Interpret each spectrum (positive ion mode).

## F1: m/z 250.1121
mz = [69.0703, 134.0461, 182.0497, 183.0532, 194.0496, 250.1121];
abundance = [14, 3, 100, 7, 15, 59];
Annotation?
[M+H]+ of C11H15N5S; best candidate, uncertain: N-(3-methylbut-2-enyl)-2-methylsulfanyl-7H-purin-6-amine, CSc1nc(NCC=C(C)C)c2[nH]cnc2n1. Retention time: 3.6 min.
Assigned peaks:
69.0703 C5H9+
182.0497 C6H8N5S+ loss of C5H8
194.0496 C7H8N5S+ loss of C4H8
250.1121 C11H16N5S+ (precursor)
Structure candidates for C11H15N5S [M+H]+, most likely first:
N-(3-methylbut-2-enyl)-2-methylsulfanyl-7H-purin-6-amine, CSc1nc(NCC=C(C)C)c2[nH]cnc2n1 0.62
none of these 0.38

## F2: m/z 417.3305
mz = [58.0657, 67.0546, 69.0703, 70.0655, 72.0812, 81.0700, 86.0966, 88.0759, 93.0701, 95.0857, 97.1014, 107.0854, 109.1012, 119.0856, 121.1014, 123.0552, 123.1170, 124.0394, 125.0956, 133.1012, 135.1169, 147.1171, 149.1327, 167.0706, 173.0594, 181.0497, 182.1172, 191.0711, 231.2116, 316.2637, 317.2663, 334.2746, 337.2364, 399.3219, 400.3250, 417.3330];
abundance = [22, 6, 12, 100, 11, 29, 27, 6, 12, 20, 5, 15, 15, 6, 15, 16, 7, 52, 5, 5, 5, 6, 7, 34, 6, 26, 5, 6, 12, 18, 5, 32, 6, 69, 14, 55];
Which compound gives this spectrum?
Losses from the precursor: H2O to 399.3219. By mass alone: 149.1327 C11H17+, 147.1171 C11H15+, 135.1169 C10H15+, 133.1012 C10H13+, 123.1170 C9H15+, 121.1014 C9H13+, 119.0856 C9H11+, 109.1012 C8H13+, 107.0854 C8H11+, 95.0857 C7H11+, 93.0701 C7H9+, 88.0759 C4H10NO+, 86.0966 C5H12N+, 81.0700 C6H9+, 72.0812 C4H10N+, 70.0655 C4H8N+, 69.0703 C5H9+, 67.0546 C5H7+, 58.0657 C3H8N+. Retention time: 3.7 min.

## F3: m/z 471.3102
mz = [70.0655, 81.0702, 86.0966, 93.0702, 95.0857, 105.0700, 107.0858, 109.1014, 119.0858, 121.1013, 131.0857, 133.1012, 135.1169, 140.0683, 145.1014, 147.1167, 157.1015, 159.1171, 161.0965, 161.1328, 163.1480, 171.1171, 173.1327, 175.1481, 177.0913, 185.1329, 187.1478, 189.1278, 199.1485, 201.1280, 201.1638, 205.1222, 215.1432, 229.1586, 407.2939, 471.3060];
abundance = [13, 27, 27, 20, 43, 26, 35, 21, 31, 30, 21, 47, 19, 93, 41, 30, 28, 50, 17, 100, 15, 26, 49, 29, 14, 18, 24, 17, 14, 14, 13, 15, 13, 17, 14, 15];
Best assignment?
Losses from the precursor: CH2O2 + H2O to 407.2939. By mass alone: 173.1327 C13H17+, 171.1171 C13H15+, 163.1480 C12H19+, 161.1328 C12H17+, 159.1171 C12H15+, 157.1015 C12H13+, 147.1167 C11H15+, 145.1014 C11H13+, 135.1169 C10H15+, 133.1012 C10H13+, 131.0857 C10H11+, 121.1013 C9H13+, 119.0858 C9H11+, 109.1014 C8H13+, 107.0858 C8H11+, 105.0700 C8H9+, 95.0857 C7H11+, 93.0702 C7H9+, 86.0966 C5H12N+, 81.0702 C6H9+, 70.0655 C4H8N+. Retention time: 3.6 min.

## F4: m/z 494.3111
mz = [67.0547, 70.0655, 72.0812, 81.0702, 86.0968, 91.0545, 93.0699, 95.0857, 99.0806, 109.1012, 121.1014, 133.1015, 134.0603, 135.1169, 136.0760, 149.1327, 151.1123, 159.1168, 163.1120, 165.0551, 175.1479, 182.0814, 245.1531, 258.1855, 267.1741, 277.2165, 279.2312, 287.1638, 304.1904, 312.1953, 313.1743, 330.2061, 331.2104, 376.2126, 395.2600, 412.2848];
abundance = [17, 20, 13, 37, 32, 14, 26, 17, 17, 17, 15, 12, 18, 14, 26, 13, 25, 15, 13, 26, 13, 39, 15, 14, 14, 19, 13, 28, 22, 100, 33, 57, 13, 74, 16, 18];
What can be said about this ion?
C27H44NO7+; most likely C27H43NO7 as [M+H]+. No structure assigned. Retention time: 3.6 min.
Assigned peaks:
67.0547 C5H7+
70.0655 C4H8N+
72.0812 C4H10N+
81.0702 C6H9+
86.0968 C5H12N+
91.0545 C7H7+
93.0699 C7H9+
95.0857 C7H11+
99.0806 C6H11O+
109.1012 C8H13+
121.1014 C9H13+
133.1015 C10H13+
134.0603 C8H8NO+
135.1169 C10H15+
136.0760 C8H10NO+
149.1327 C11H17+
151.1123 C10H15O+
159.1168 C12H15+
163.1120 C11H15O+
165.0551 C9H9O3+
175.1479 C13H19+
182.0814 C9H12NO3+
245.1531 C16H21O2+
258.1855 C17H24NO+
267.1741 C19H23O+
277.2165 C18H29O2+
279.2312 C18H31O2+
287.1638 C18H23O3+
304.1904 C18H26NO3+
312.1953 C17H28O5+•
330.2061 C20H28NO3+
376.2126 C21H30NO5+
395.2600 C26H35O3+ loss of CH9NO4
412.2848 C26H38NO3+ loss of CH6O4

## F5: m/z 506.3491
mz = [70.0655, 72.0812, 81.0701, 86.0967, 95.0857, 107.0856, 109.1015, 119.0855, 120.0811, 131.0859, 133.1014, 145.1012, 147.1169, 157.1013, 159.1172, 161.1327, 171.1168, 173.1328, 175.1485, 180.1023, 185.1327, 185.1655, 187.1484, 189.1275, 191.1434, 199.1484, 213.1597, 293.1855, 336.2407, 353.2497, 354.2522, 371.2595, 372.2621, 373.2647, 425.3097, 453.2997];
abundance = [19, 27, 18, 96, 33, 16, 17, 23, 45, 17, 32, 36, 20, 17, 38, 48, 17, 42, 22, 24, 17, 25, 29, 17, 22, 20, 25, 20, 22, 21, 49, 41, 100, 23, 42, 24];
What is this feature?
Tentative composition C29H48NO6+. This scan alone may not settle the call. Retention time: 3.6 min.
Assigned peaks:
81.0701 C6H9+
95.0857 C7H11+
107.0856 C8H11+
109.1015 C8H13+
119.0855 C9H11+
131.0859 C10H11+
133.1014 C10H13+
145.1012 C11H13+
147.1169 C11H15+
157.1013 C12H13+
159.1172 C12H15+
161.1327 C12H17+
171.1168 C13H15+
173.1328 C13H17+
175.1485 C13H19+
180.1023 C10H14NO2+
185.1327 C14H17+
187.1484 C14H19+
189.1275 C13H17O+
191.1434 C13H19O+
199.1484 C15H19+
371.2595 C24H35O3+
453.2997 C29H41O4+ loss of 2 H2O + NH3

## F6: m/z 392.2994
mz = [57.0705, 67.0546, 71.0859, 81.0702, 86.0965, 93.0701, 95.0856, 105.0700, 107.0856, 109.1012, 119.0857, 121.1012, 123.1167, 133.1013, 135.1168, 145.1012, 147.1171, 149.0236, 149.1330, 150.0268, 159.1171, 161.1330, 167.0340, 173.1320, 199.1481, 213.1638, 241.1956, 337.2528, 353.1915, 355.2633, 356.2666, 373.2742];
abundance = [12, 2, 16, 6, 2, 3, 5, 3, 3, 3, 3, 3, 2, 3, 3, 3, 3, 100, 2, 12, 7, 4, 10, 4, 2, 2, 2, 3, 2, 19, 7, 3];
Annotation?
By mass alone: 159.1171 C12H15+, 95.0856 C7H11+, 81.0702 C6H9+, 71.0859 C5H11+, 57.0705 C4H9+. Retention time: 3.7 min.

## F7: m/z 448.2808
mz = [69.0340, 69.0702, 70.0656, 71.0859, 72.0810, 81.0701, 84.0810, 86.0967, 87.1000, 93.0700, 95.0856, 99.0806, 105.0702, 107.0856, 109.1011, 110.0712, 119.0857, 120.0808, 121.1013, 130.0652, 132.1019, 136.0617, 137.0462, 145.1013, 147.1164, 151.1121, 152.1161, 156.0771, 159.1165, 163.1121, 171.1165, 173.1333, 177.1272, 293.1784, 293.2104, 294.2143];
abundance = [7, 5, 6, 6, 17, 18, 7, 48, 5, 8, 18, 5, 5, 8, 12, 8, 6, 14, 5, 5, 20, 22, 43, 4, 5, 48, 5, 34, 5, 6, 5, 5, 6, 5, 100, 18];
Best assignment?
By mass alone: 171.1165 C13H15+, 159.1165 C12H15+, 147.1164 C11H15+, 119.0857 C9H11+, 110.0712 C5H8N3+, 109.1011 C8H13+, 107.0856 C8H11+, 95.0856 C7H11+, 93.0700 C7H9+, 86.0967 C5H12N+, 84.0810 C5H10N+, 81.0701 C6H9+, 72.0810 C4H10N+, 71.0859 C5H11+, 70.0656 C4H8N+, 69.0340 C4H5O+. Retention time: 3.7 min.

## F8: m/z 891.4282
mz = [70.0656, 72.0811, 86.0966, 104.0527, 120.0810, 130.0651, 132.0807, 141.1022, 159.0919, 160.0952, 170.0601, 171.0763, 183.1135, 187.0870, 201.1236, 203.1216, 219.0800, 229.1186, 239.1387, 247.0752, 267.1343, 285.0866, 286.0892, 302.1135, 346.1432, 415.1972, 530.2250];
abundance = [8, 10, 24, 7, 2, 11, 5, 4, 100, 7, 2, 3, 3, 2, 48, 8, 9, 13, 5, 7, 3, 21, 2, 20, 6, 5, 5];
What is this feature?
By mass alone: 159.0919 C10H11N2+, 132.0807 C9H10N+, 130.0651 C9H8N+, 86.0966 C5H12N+, 72.0811 C4H10N+, 70.0656 C4H8N+. Retention time: 3.7 min.

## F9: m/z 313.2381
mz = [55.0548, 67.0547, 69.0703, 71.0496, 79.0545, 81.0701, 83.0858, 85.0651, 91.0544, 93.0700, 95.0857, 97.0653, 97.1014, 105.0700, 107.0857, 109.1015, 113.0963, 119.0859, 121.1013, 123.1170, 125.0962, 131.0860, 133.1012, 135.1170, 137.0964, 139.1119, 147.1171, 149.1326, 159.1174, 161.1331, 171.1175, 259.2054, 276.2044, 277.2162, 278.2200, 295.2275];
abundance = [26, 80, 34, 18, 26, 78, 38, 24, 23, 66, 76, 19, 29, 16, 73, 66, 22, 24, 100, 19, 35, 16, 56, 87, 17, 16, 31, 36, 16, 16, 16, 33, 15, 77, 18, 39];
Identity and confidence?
Tentatively the lipid FA 18:1;O3 (C18H34O5, [M+H-H2O]+). Retention time: 3.6 min.
Assigned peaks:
55.0548 C4H7+
67.0547 C5H7+
69.0703 C5H9+
71.0496 C4H7O+
79.0545 C6H7+
81.0701 C6H9+
83.0858 C6H11+
85.0651 C5H9O+
91.0544 C7H7+
93.0700 C7H9+
95.0857 C7H11+
97.0653 C6H9O+
97.1014 C7H13+
105.0700 C8H9+
107.0857 C8H11+
109.1015 C8H13+
113.0963 C7H13O+
119.0859 C9H11+
121.1013 C9H13+
123.1170 C9H15+
125.0962 C8H13O+
131.0860 C10H11+
133.1012 C10H13+
135.1170 C10H15+
137.0964 C9H13O+
139.1119 C9H15O+
147.1171 C11H15+
149.1326 C11H17+
159.1174 C12H15+
161.1331 C12H17+
171.1175 C13H15+
259.2054 C18H27O+ loss of 3 H2O
277.2162 C18H29O2+ loss of 2 H2O
295.2275 C18H31O3+ loss of H2O

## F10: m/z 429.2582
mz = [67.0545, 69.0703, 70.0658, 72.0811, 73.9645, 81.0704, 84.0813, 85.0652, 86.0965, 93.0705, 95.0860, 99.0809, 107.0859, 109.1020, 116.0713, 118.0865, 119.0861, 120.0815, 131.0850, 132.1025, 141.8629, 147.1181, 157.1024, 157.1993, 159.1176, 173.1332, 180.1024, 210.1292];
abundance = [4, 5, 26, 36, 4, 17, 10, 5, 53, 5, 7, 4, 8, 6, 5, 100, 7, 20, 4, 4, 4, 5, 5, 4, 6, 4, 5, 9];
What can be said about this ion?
By mass alone: 159.1176 C12H15+, 119.0861 C9H11+, 118.0865 C5H12NO2+, 109.1020 C8H13+, 107.0859 C8H11+, 95.0860 C7H11+, 86.0965 C5H12N+, 84.0813 C5H10N+, 81.0704 C6H9+, 72.0811 C4H10N+, 70.0658 C4H8N+. Tentative formulas, best first: C21H37N2O7+, score 0.10. Retention time: 3.6 min.

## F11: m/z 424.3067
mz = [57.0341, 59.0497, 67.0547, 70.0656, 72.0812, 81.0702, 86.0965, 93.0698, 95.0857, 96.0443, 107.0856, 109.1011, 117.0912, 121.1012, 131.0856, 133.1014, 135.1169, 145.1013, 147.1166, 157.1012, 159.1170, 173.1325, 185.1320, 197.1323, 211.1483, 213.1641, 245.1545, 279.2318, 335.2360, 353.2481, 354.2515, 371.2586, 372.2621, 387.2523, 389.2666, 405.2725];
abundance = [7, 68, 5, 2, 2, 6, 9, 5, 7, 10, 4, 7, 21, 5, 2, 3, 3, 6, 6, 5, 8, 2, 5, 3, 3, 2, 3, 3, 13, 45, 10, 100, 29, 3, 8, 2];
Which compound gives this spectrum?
[M+NH4]+ of C24H38O5; probably 3-Dehydrocholic acid, CC(CCC(=O)O)C1CCC2C3C(O)CC4CC(=O)CCC4(C)C3CC(O)C12C or a near isomer. Likely class: Steroids and steroid derivatives. This scan alone may not settle the call. Retention time: 3.7 min.
Assigned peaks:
57.0341 C3H5O+
59.0497 C3H7O+
67.0547 C5H7+
81.0702 C6H9+
93.0698 C7H9+
95.0857 C7H11+
107.0856 C8H11+
109.1011 C8H13+
117.0912 C6H13O2+
121.1012 C9H13+
145.1013 C11H13+
147.1166 C11H15+
157.1012 C12H13+
159.1170 C12H15+
185.1320 C14H17+
335.2360 C24H31O+ loss of H11NO4
353.2481 C24H33O2+ loss of H9NO3
371.2586 C24H35O3+ loss of 2 H2O + NH3
Structure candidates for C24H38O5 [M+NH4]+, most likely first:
3-Dehydrocholic acid, CC(CCC(=O)O)C1CCC2C3C(O)CC4CC(=O)CCC4(C)C3CC(O)C12C 0.32
none of these 0.68

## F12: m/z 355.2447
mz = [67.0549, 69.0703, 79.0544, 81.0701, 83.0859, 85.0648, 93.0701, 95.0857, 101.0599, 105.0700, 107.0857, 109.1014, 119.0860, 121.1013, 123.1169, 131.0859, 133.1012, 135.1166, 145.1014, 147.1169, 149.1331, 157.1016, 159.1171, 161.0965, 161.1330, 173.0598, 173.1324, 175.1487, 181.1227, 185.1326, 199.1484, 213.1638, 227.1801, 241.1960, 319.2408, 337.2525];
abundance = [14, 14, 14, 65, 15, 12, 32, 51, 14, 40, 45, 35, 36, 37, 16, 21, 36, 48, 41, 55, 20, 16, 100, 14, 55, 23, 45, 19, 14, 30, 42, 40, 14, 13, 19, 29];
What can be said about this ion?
By mass alone: 173.1324 C13H17+, 161.1330 C12H17+, 159.1171 C12H15+, 157.1016 C12H13+, 149.1331 C11H17+, 147.1169 C11H15+, 145.1014 C11H13+, 135.1166 C10H15+, 133.1012 C10H13+, 131.0859 C10H11+, 123.1169 C9H15+, 121.1013 C9H13+, 119.0860 C9H11+, 109.1014 C8H13+, 107.0857 C8H11+, 105.0700 C8H9+, 95.0857 C7H11+, 93.0701 C7H9+, 83.0859 C6H11+, 81.0701 C6H9+, 79.0544 C6H7+, 69.0703 C5H9+, 67.0549 C5H7+. Retention time: 3.7 min.

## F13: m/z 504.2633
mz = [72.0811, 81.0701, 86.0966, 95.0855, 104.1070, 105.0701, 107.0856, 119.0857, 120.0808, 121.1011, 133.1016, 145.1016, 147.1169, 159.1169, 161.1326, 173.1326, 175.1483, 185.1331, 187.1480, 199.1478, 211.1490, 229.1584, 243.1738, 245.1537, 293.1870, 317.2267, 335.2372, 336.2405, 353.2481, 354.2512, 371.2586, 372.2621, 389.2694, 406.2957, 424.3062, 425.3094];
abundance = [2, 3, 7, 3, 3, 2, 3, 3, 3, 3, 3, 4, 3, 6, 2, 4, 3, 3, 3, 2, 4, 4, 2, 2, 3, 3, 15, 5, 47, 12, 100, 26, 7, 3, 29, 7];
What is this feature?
Tentative composition C24H42NO8S+. Retention time: 3.7 min.

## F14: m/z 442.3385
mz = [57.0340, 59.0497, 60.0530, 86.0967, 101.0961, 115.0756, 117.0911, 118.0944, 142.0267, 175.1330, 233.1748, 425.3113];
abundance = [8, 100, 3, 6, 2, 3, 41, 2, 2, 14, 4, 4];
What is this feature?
[M+NH4]+ of C21H44O8, probably PPG (7), CC(O)COC(C)COC(C)COC(C)COC(C)COC(C)COC(C)CO. Likely class: Organooxygen compounds. Retention time: 3.7 min.
Assigned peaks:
57.0340 C3H5O+
59.0497 C3H7O+
117.0911 C6H13O2+
175.1330 C9H19O3+
233.1748 C12H25O4+
425.3113 C21H45O8+ loss of NH3
Structure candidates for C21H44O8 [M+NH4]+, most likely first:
PPG (7), CC(O)COC(C)COC(C)COC(C)COC(C)COC(C)COC(C)CO 0.86
CC(O)COCC(C)OCC(C)OCC(C)OCC(C)OCC(C)OCC(C)O 0.03
none of these 0.11

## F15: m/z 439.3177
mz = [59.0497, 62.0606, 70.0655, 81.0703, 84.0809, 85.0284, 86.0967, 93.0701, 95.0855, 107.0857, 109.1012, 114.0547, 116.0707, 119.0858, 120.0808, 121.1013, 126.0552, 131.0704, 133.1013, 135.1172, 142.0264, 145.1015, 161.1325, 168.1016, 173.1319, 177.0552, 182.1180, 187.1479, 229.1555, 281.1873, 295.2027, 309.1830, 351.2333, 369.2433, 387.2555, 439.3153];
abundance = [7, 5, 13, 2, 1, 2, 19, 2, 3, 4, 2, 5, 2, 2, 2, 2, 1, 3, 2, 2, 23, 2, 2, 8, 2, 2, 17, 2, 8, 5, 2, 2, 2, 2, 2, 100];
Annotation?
By mass alone: 173.1319 C13H17+, 161.1325 C12H17+, 145.1015 C11H13+, 135.1172 C10H15+, 133.1013 C10H13+, 121.1013 C9H13+, 119.0858 C9H11+, 116.0707 C5H10NO2+, 114.0547 C5H8NO2+, 109.1012 C8H13+, 107.0857 C8H11+, 95.0855 C7H11+, 93.0701 C7H9+, 86.0967 C5H12N+, 85.0284 C4H5O2+, 84.0809 C5H10N+, 81.0703 C6H9+, 70.0655 C4H8N+, 62.0606 C2H8NO+, 59.0497 C3H7O+. Retention time: 3.7 min.

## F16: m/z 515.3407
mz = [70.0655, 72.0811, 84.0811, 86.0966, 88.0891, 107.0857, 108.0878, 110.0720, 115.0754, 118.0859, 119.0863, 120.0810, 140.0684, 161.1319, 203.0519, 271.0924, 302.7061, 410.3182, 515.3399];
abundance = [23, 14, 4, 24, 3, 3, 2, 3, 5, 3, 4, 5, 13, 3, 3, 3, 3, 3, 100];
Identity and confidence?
By mass alone: 161.1319 C12H17+, 119.0863 C9H11+, 118.0859 C5H12NO2+, 107.0857 C8H11+, 86.0966 C5H12N+, 84.0811 C5H10N+, 72.0811 C4H10N+, 70.0655 C4H8N+. Retention time: 3.7 min.

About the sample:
Source: Mus musculus
Acquired on: QExactive
Study design: Male DBA/2J mice were treated chronically with paroxetine, an SSRI antidepressant, or vehicle for two weeks. Fecal pellets were collected after 1 and 2 weeks to test how the drug changes the fecal metabolome, especially bile acids.
Strain: DBA/2J
Time: 2 weeks
Material: feces
Dataset: Mouse Paroxetine administration
Keywords: fecal metabolome, paroxetine, mouse
Repository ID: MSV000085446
